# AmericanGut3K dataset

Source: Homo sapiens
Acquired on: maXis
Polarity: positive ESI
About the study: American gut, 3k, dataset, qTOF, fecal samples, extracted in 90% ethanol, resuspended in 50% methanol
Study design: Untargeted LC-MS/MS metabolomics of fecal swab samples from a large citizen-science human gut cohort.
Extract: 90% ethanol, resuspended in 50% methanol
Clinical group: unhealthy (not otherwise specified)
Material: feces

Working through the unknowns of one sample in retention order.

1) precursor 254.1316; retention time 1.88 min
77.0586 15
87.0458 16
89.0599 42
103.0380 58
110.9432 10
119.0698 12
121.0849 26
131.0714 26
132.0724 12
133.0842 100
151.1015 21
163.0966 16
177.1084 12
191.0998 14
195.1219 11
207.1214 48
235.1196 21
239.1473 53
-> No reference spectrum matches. No formula scored well.

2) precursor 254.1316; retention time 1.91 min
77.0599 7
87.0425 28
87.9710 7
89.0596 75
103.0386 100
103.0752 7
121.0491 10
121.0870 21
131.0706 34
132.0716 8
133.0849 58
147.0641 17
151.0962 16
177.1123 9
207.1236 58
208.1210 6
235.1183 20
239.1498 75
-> Reads as magnesium adduct ion (MgC8H21N3O3Na+). Estimated probability 0.52.

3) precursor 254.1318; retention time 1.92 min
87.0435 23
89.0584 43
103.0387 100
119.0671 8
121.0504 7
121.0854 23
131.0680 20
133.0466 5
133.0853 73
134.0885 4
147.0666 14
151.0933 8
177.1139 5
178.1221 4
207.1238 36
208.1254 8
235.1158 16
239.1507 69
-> Reads as magnesium adduct ion (MgC8H21N3O3Na+). Estimated probability 0.52.

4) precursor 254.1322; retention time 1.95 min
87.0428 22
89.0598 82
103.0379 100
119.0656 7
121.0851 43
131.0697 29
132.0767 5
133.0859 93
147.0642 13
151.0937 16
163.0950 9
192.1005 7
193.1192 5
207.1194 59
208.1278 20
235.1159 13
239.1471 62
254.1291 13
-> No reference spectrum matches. No formula scored well. Small ions: 121.0851 C5H13O3+, 103.0379 C4H7O3+, 87.0428 C4H7O2+.

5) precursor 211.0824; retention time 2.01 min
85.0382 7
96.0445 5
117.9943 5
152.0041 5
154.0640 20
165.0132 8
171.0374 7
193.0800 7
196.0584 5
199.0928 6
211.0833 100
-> Best ion formula, uncertain: C8H11N4O3+.

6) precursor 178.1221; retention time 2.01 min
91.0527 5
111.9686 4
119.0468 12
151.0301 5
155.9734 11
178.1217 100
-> The ion is C11H16NO+.

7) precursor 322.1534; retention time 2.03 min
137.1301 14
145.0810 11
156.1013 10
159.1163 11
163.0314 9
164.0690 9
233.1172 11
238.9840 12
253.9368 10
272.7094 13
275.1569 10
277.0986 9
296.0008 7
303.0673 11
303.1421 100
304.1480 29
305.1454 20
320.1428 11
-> Best ion formula, uncertain: C19H20N3O2+. A better scan would help confirm this.

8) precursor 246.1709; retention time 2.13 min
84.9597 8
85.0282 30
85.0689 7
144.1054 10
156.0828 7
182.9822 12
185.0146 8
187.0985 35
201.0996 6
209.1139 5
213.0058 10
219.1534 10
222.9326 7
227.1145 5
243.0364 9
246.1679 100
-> Best ion formula, uncertain: C12H24NO4+.

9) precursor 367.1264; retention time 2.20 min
113.0323 7 C2H4F3N2+
163.0245 8
166.0830 9 C7H11F3N+
199.0002 6 C9H2F3O2+
205.0906 7
207.0503 10
233.0624 8
233.1862 7
251.0784 10 C13H10F3N2+
277.0711 7
286.1495 8
295.1026 15 C18H13F2N2+ (loss of H5FO3)
321.1220 100 C17H16F3N2O+ (loss of CH2O2)
322.1301 29 C17H17F3N2O+•
322.9109 7
323.1119 7
339.2207 9
346.0541 6
-> Best ion formula, uncertain: C18H18F3N2O3+. Estimated probability 0.58.

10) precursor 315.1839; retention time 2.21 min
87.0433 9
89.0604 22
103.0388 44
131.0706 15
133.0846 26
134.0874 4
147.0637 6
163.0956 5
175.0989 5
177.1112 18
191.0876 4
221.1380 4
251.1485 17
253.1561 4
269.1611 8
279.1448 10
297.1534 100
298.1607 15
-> Reads as magnesium adduct ion (MgC15H31O3S+). Estimated probability 0.50.

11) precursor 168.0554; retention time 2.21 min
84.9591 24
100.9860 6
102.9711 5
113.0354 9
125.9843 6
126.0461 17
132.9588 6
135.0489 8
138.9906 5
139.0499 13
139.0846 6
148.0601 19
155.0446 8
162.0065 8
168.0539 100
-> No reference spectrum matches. No formula scored well.

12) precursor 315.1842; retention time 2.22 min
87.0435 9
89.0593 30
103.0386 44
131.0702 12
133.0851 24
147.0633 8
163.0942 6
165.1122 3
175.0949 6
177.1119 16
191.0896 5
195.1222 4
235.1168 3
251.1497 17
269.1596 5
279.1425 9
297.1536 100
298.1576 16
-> Reads as magnesium adduct ion (MgC15H31O3S+). Estimated probability 0.50.

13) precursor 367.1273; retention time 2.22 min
119.0880 11
176.9410 11
189.0428 25 C10H7NO3+•
207.0496 8
214.1258 8
220.9585 11
233.0689 23 C15H9N2O+
251.0809 32 C15H11N2O2+
259.0977 12 C18H13NO+•
267.1357 8 C18H19O2+ (loss of C2N2O3)
277.0934 37 C14H15NO5+•
278.0943 8
319.1049 11
321.1222 100 C19H17N2O3+ (loss of CH2O2)
321.2037 8
322.8683 9
336.1855 8
347.2016 8
-> Ion C20H19N2O5+, likely [M+H]+ of C20H18N2O5; structure open. A better scan would help confirm this. Estimated probability 0.74.

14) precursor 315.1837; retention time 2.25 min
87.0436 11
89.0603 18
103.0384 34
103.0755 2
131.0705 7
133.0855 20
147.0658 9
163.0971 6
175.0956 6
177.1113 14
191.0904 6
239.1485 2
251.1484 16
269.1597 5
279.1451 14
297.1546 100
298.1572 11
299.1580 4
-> Reads as magnesium adduct ion (MgC15H31O3S+). Estimated probability 0.50.

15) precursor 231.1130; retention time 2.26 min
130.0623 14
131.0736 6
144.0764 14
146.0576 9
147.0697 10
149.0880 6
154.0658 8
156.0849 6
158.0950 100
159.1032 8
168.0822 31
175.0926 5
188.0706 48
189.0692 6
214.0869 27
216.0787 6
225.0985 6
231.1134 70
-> The ion is C13H15N2O2+. A better scan would help confirm this.
